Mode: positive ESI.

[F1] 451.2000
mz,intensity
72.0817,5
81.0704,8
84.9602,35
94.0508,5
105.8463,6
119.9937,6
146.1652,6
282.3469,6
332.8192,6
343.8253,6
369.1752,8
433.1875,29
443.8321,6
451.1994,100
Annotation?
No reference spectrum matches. No confident formula. By mass alone: 146.1652 C7H20N3+, 81.0704 C6H9+. Retention time: 174 s.

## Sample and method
Organism: Rattus norvegicus
Mass spectrometer: Q Exactive
Preparation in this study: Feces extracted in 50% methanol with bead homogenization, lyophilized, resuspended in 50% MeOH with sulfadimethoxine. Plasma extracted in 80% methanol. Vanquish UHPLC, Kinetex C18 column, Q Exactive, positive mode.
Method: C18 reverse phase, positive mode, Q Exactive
Strain: Sprague Dawley
Latitude and longitude as deposited: 42.06 N, 87.67 W
Material: feces
Extract: methanol-water methanol-water (1:1)
Treatment: control diet
Time: time point 3
Sleep: sleep deprivation
Dataset: ONR Primary - Stool and Plasma
Keywords: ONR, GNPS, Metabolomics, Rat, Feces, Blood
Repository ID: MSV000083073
